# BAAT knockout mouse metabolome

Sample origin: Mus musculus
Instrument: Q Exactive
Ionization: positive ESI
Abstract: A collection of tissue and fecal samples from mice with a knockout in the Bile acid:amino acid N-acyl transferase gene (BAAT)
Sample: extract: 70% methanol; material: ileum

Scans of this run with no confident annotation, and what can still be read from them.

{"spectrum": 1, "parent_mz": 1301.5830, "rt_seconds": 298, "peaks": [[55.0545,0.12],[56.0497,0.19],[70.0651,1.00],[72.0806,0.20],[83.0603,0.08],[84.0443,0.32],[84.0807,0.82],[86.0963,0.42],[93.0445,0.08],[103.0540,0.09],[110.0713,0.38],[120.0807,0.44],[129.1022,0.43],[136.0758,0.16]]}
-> By mass alone: 136.0758 C8H10NO+, 129.1022 C6H13N2O+, 120.0807 C8H10N+, 110.0713 C5H8N3+, 103.0540 C8H7+, 93.0445 C5H5N2+, 86.0963 C5H12N+, 84.0807 C5H10N+, 84.0443 C4H6NO+, 83.0603 C4H7N2+, 72.0806 C4H10N+, 70.0651 C4H8N+, 56.0497 C3H6N+, 55.0545 C4H7+.

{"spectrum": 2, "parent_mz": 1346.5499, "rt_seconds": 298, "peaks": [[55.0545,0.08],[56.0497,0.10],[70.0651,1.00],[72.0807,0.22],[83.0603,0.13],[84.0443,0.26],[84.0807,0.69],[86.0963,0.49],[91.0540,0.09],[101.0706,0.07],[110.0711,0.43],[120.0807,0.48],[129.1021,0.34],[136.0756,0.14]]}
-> By mass alone: 136.0756 C8H10NO+, 129.1021 C6H13N2O+, 120.0807 C8H10N+, 110.0711 C5H8N3+, 101.0706 C4H9N2O+, 91.0540 C7H7+, 86.0963 C5H12N+, 84.0807 C5H10N+, 84.0443 C4H6NO+, 83.0603 C4H7N2+, 72.0807 C4H10N+, 70.0651 C4H8N+, 56.0497 C3H6N+, 55.0545 C4H7+.

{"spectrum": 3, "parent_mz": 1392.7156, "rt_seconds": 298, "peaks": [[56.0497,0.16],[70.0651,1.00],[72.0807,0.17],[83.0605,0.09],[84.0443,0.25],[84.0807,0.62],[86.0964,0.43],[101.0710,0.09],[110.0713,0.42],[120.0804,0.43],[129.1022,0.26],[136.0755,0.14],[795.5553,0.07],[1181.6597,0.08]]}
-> By mass alone: 136.0755 C8H10NO+, 129.1022 C6H13N2O+, 120.0804 C8H10N+, 110.0713 C5H8N3+, 101.0710 C4H9N2O+, 86.0964 C5H12N+, 84.0807 C5H10N+, 84.0443 C4H6NO+, 83.0605 C4H7N2+, 72.0807 C4H10N+, 70.0651 C4H8N+, 56.0497 C3H6N+.

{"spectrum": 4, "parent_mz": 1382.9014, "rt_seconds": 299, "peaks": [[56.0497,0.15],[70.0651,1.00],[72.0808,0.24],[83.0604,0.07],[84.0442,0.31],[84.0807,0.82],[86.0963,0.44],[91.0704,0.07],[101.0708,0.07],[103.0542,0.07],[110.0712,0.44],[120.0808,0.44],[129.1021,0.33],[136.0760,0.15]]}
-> By mass alone: 136.0760 C8H10NO+, 129.1021 C6H13N2O+, 120.0808 C8H10N+, 110.0712 C5H8N3+, 103.0542 C8H7+, 101.0708 C4H9N2O+, 86.0963 C5H12N+, 84.0807 C5H10N+, 84.0442 C4H6NO+, 83.0604 C4H7N2+, 72.0808 C4H10N+, 70.0651 C4H8N+, 56.0497 C3H6N+.

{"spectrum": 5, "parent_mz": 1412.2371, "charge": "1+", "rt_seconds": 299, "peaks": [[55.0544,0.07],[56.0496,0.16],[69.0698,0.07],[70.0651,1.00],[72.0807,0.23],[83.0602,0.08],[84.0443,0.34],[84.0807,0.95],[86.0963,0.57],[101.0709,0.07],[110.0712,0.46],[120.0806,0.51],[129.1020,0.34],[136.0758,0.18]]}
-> By mass alone: 136.0758 C8H10NO+, 129.1020 C6H13N2O+, 120.0806 C8H10N+, 110.0712 C5H8N3+, 101.0709 C4H9N2O+, 86.0963 C5H12N+, 84.0807 C5H10N+, 84.0443 C4H6NO+, 83.0602 C4H7N2+, 72.0807 C4H10N+, 70.0651 C4H8N+, 69.0698 C5H9+, 56.0496 C3H6N+, 55.0544 C4H7+.

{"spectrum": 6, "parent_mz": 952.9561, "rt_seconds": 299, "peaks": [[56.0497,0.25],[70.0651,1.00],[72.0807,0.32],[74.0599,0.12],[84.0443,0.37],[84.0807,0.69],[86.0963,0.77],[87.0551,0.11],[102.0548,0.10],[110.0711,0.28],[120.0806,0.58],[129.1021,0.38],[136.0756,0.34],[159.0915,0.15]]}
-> By mass alone: 159.0915 C10H11N2+, 136.0756 C8H10NO+, 129.1021 C6H13N2O+, 120.0806 C8H10N+, 110.0711 C5H8N3+, 102.0548 C4H8NO2+, 87.0551 C3H7N2O+, 86.0963 C5H12N+, 84.0807 C5H10N+, 84.0443 C4H6NO+, 74.0599 C3H8NO+, 72.0807 C4H10N+, 70.0651 C4H8N+, 56.0497 C3H6N+.

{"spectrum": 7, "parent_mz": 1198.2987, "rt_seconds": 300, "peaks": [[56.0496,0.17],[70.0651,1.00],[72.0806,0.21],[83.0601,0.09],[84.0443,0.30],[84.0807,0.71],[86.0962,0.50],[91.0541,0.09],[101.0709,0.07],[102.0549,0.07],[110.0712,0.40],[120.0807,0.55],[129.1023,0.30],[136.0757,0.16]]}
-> By mass alone: 136.0757 C8H10NO+, 129.1023 C6H13N2O+, 120.0807 C8H10N+, 110.0712 C5H8N3+, 102.0549 C4H8NO2+, 101.0709 C4H9N2O+, 91.0541 C7H7+, 86.0962 C5H12N+, 84.0807 C5H10N+, 84.0443 C4H6NO+, 83.0601 C4H7N2+, 72.0806 C4H10N+, 70.0651 C4H8N+, 56.0496 C3H6N+.

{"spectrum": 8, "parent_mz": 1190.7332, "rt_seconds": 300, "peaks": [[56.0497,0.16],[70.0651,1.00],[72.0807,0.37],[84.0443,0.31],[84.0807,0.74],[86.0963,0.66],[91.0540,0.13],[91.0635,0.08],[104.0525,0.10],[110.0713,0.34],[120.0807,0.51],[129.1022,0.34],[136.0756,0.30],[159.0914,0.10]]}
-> By mass alone: 159.0914 C10H11N2+, 136.0756 C8H10NO+, 129.1022 C6H13N2O+, 120.0807 C8H10N+, 110.0713 C5H8N3+, 91.0540 C7H7+, 86.0963 C5H12N+, 84.0807 C5H10N+, 84.0443 C4H6NO+, 72.0807 C4H10N+, 70.0651 C4H8N+, 56.0497 C3H6N+.

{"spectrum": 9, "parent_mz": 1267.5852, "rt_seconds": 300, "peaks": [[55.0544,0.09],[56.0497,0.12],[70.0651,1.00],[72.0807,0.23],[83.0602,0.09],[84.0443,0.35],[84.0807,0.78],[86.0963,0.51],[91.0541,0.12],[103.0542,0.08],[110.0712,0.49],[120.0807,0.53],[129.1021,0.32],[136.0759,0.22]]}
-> By mass alone: 136.0759 C8H10NO+, 129.1021 C6H13N2O+, 120.0807 C8H10N+, 110.0712 C5H8N3+, 103.0542 C8H7+, 91.0541 C7H7+, 86.0963 C5H12N+, 84.0807 C5H10N+, 84.0443 C4H6NO+, 83.0602 C4H7N2+, 72.0807 C4H10N+, 70.0651 C4H8N+, 56.0497 C3H6N+, 55.0544 C4H7+.

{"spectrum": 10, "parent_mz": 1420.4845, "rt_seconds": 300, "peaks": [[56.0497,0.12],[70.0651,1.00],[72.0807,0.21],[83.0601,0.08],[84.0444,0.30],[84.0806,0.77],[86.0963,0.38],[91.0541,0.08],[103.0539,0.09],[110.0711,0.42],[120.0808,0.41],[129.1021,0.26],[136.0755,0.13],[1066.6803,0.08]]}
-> By mass alone: 136.0755 C8H10NO+, 129.1021 C6H13N2O+, 120.0808 C8H10N+, 110.0711 C5H8N3+, 103.0539 C8H7+, 91.0541 C7H7+, 86.0963 C5H12N+, 84.0806 C5H10N+, 84.0444 C4H6NO+, 83.0601 C4H7N2+, 72.0807 C4H10N+, 70.0651 C4H8N+, 56.0497 C3H6N+.

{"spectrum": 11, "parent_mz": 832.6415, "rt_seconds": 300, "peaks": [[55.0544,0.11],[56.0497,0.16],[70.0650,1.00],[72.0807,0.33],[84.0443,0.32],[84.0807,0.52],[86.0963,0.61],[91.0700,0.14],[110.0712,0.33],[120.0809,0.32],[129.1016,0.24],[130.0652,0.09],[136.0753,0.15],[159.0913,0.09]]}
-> By mass alone: 159.0913 C10H11N2+, 136.0753 C8H10NO+, 130.0652 C9H8N+, 120.0809 C8H10N+, 110.0712 C5H8N3+, 86.0963 C5H12N+, 84.0807 C5H10N+, 84.0443 C4H6NO+, 72.0807 C4H10N+, 70.0650 C4H8N+, 56.0497 C3H6N+, 55.0544 C4H7+.

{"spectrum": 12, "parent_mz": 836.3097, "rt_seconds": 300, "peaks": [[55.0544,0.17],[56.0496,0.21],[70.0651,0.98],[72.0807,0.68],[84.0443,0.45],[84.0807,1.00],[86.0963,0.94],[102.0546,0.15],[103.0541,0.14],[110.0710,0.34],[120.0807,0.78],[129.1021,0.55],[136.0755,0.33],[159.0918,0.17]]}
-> By mass alone: 159.0918 C10H11N2+, 136.0755 C8H10NO+, 129.1021 C6H13N2O+, 120.0807 C8H10N+, 110.0710 C5H8N3+, 103.0541 C8H7+, 102.0546 C4H8NO2+, 86.0963 C5H12N+, 84.0807 C5H10N+, 84.0443 C4H6NO+, 72.0807 C4H10N+, 70.0651 C4H8N+, 56.0496 C3H6N+, 55.0544 C4H7+.

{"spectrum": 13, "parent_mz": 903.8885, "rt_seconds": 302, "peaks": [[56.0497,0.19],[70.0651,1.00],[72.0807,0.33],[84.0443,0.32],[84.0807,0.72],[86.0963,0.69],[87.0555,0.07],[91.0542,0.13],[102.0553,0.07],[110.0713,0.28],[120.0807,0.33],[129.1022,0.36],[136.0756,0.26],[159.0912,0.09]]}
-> By mass alone: 159.0912 C10H11N2+, 136.0756 C8H10NO+, 129.1022 C6H13N2O+, 120.0807 C8H10N+, 110.0713 C5H8N3+, 102.0553 C4H8NO2+, 91.0542 C7H7+, 87.0555 C3H7N2O+, 86.0963 C5H12N+, 84.0807 C5H10N+, 84.0443 C4H6NO+, 72.0807 C4H10N+, 70.0651 C4H8N+, 56.0497 C3H6N+.

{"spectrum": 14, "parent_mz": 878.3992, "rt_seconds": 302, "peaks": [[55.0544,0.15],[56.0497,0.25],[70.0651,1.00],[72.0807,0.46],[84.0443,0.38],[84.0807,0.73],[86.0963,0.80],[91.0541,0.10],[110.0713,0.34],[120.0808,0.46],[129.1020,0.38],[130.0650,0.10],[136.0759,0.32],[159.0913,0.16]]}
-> By mass alone: 159.0913 C10H11N2+, 136.0759 C8H10NO+, 130.0650 C9H8N+, 129.1020 C6H13N2O+, 120.0808 C8H10N+, 110.0713 C5H8N3+, 91.0541 C7H7+, 86.0963 C5H12N+, 84.0807 C5H10N+, 84.0443 C4H6NO+, 72.0807 C4H10N+, 70.0651 C4H8N+, 56.0497 C3H6N+, 55.0544 C4H7+.

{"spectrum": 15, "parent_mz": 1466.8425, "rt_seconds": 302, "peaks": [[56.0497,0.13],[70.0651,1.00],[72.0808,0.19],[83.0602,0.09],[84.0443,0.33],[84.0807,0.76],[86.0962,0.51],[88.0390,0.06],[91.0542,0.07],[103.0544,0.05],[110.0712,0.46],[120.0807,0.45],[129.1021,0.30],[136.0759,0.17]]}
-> By mass alone: 136.0759 C8H10NO+, 129.1021 C6H13N2O+, 120.0807 C8H10N+, 110.0712 C5H8N3+, 103.0544 C8H7+, 91.0542 C7H7+, 88.0390 C3H6NO2+, 86.0962 C5H12N+, 84.0807 C5H10N+, 84.0443 C4H6NO+, 83.0602 C4H7N2+, 72.0808 C4H10N+, 70.0651 C4H8N+, 56.0497 C3H6N+.

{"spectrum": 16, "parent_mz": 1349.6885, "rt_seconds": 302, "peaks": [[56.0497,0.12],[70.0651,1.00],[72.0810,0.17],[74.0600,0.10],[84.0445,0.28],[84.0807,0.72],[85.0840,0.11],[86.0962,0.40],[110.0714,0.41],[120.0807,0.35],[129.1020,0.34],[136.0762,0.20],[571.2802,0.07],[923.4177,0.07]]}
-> By mass alone: 136.0762 C8H10NO+, 129.1020 C6H13N2O+, 120.0807 C8H10N+, 110.0714 C5H8N3+, 86.0962 C5H12N+, 84.0807 C5H10N+, 84.0445 C4H6NO+, 74.0600 C3H8NO+, 72.0810 C4H10N+, 70.0651 C4H8N+, 56.0497 C3H6N+.

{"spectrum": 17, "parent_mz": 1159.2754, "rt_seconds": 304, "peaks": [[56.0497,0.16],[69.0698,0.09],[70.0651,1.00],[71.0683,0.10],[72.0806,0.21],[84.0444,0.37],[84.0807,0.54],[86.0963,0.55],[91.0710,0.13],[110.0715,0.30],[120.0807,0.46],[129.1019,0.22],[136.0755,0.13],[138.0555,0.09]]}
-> By mass alone: 136.0755 C8H10NO+, 129.1019 C6H13N2O+, 120.0807 C8H10N+, 86.0963 C5H12N+, 84.0807 C5H10N+, 84.0444 C4H6NO+, 72.0806 C4H10N+, 70.0651 C4H8N+, 69.0698 C5H9+, 56.0497 C3H6N+.

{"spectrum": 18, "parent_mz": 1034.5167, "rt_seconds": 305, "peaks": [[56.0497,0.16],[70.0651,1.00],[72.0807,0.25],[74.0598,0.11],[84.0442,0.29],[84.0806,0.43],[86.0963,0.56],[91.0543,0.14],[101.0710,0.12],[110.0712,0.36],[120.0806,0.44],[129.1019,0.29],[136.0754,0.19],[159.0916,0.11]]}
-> By mass alone: 159.0916 C10H11N2+, 136.0754 C8H10NO+, 129.1019 C6H13N2O+, 120.0806 C8H10N+, 110.0712 C5H8N3+, 101.0710 C4H9N2O+, 91.0543 C7H7+, 86.0963 C5H12N+, 84.0806 C5H10N+, 84.0442 C4H6NO+, 74.0598 C3H8NO+, 72.0807 C4H10N+, 70.0651 C4H8N+, 56.0497 C3H6N+.

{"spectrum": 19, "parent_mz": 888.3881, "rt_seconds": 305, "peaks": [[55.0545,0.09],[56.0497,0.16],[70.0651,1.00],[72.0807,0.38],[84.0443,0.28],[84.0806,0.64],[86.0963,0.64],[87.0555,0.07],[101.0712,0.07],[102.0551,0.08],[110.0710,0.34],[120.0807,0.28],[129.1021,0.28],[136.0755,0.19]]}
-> By mass alone: 136.0755 C8H10NO+, 129.1021 C6H13N2O+, 120.0807 C8H10N+, 110.0710 C5H8N3+, 102.0551 C4H8NO2+, 101.0712 C4H9N2O+, 87.0555 C3H7N2O+, 86.0963 C5H12N+, 84.0806 C5H10N+, 84.0443 C4H6NO+, 72.0807 C4H10N+, 70.0651 C4H8N+, 56.0497 C3H6N+, 55.0545 C4H7+.

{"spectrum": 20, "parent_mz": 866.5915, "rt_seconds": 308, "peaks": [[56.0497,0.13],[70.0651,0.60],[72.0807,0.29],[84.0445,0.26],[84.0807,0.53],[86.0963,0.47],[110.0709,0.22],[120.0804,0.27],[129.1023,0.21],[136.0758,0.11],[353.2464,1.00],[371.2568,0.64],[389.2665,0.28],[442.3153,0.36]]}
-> By mass alone: 136.0758 C8H10NO+, 129.1023 C6H13N2O+, 120.0804 C8H10N+, 110.0709 C5H8N3+, 86.0963 C5H12N+, 84.0807 C5H10N+, 84.0445 C4H6NO+, 72.0807 C4H10N+, 70.0651 C4H8N+, 56.0497 C3H6N+.

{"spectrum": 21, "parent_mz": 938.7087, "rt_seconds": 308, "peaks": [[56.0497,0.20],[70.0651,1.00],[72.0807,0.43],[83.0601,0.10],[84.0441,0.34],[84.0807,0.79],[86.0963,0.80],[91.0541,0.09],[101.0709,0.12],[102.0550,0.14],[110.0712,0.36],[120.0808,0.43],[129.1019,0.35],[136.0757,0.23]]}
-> By mass alone: 136.0757 C8H10NO+, 129.1019 C6H13N2O+, 120.0808 C8H10N+, 110.0712 C5H8N3+, 102.0550 C4H8NO2+, 101.0709 C4H9N2O+, 91.0541 C7H7+, 86.0963 C5H12N+, 84.0807 C5H10N+, 84.0441 C4H6NO+, 83.0601 C4H7N2+, 72.0807 C4H10N+, 70.0651 C4H8N+, 56.0497 C3H6N+.

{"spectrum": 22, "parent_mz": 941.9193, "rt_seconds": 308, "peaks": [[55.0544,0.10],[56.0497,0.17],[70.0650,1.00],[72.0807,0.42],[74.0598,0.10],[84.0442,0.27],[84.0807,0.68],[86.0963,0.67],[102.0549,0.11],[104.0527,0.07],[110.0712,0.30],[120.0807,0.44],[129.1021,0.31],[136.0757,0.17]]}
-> By mass alone: 136.0757 C8H10NO+, 129.1021 C6H13N2O+, 120.0807 C8H10N+, 110.0712 C5H8N3+, 102.0549 C4H8NO2+, 86.0963 C5H12N+, 84.0807 C5H10N+, 84.0442 C4H6NO+, 74.0598 C3H8NO+, 72.0807 C4H10N+, 70.0650 C4H8N+, 56.0497 C3H6N+, 55.0544 C4H7+.

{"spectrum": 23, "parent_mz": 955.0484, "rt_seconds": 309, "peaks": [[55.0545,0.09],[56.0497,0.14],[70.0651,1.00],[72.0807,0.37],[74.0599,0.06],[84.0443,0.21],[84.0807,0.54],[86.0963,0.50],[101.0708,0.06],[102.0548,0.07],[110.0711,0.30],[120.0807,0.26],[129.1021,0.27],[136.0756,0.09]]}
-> By mass alone: 136.0756 C8H10NO+, 129.1021 C6H13N2O+, 120.0807 C8H10N+, 110.0711 C5H8N3+, 102.0548 C4H8NO2+, 101.0708 C4H9N2O+, 86.0963 C5H12N+, 84.0807 C5H10N+, 84.0443 C4H6NO+, 74.0599 C3H8NO+, 72.0807 C4H10N+, 70.0651 C4H8N+, 56.0497 C3H6N+, 55.0545 C4H7+.

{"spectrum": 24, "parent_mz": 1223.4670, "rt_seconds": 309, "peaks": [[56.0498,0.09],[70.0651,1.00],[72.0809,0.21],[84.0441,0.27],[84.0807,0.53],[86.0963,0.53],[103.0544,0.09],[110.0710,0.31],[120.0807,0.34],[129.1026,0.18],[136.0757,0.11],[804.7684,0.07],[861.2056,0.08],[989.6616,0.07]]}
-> By mass alone: 136.0757 C8H10NO+, 129.1026 C6H13N2O+, 120.0807 C8H10N+, 110.0710 C5H8N3+, 103.0544 C8H7+, 86.0963 C5H12N+, 84.0807 C5H10N+, 84.0441 C4H6NO+, 72.0809 C4H10N+, 70.0651 C4H8N+, 56.0498 C3H6N+.

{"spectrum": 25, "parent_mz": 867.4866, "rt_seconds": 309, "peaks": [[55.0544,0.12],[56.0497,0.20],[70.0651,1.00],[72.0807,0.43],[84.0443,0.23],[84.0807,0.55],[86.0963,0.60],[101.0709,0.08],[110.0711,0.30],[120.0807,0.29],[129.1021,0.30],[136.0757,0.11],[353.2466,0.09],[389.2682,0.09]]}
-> By mass alone: 136.0757 C8H10NO+, 129.1021 C6H13N2O+, 120.0807 C8H10N+, 110.0711 C5H8N3+, 101.0709 C4H9N2O+, 86.0963 C5H12N+, 84.0807 C5H10N+, 84.0443 C4H6NO+, 72.0807 C4H10N+, 70.0651 C4H8N+, 56.0497 C3H6N+, 55.0544 C4H7+.

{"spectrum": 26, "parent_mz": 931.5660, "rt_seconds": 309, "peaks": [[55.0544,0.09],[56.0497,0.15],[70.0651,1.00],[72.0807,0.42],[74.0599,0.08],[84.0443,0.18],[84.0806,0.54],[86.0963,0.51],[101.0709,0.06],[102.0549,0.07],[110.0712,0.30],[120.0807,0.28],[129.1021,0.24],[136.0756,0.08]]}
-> By mass alone: 136.0756 C8H10NO+, 129.1021 C6H13N2O+, 120.0807 C8H10N+, 110.0712 C5H8N3+, 102.0549 C4H8NO2+, 101.0709 C4H9N2O+, 86.0963 C5H12N+, 84.0806 C5H10N+, 84.0443 C4H6NO+, 74.0599 C3H8NO+, 72.0807 C4H10N+, 70.0651 C4H8N+, 56.0497 C3H6N+, 55.0544 C4H7+.

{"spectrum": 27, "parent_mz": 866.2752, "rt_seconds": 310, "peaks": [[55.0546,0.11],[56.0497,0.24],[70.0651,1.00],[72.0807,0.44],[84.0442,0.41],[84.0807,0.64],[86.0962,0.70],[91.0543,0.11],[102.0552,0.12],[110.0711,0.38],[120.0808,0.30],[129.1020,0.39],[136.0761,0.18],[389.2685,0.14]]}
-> By mass alone: 136.0761 C8H10NO+, 129.1020 C6H13N2O+, 120.0808 C8H10N+, 110.0711 C5H8N3+, 102.0552 C4H8NO2+, 91.0543 C7H7+, 86.0962 C5H12N+, 84.0807 C5H10N+, 84.0442 C4H6NO+, 72.0807 C4H10N+, 70.0651 C4H8N+, 56.0497 C3H6N+, 55.0546 C4H7+.

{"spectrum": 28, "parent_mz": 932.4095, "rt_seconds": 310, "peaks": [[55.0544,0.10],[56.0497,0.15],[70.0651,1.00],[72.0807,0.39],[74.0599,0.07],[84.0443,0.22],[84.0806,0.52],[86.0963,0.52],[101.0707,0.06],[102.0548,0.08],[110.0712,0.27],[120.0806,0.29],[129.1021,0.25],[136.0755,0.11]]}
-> By mass alone: 136.0755 C8H10NO+, 129.1021 C6H13N2O+, 120.0806 C8H10N+, 110.0712 C5H8N3+, 102.0548 C4H8NO2+, 101.0707 C4H9N2O+, 86.0963 C5H12N+, 84.0806 C5H10N+, 84.0443 C4H6NO+, 74.0599 C3H8NO+, 72.0807 C4H10N+, 70.0651 C4H8N+, 56.0497 C3H6N+, 55.0544 C4H7+.

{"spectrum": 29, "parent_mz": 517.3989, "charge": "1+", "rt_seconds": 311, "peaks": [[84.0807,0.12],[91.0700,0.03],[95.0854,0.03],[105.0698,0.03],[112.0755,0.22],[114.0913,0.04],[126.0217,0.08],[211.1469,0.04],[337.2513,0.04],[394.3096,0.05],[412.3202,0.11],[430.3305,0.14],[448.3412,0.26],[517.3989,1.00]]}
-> Formula candidates: C31H53N2O4+, score 0.58. Assuming C31H53N2O4+: peaks explained: 448.3412 C27H46NO4+, 430.3305 C27H44NO3+, 412.3202 C27H42NO2+, 114.0913 C6H12NO+, 112.0755 C6H10NO+, 105.0698 C8H9+, 95.0854 C7H11+, 84.0807 C5H10N+.
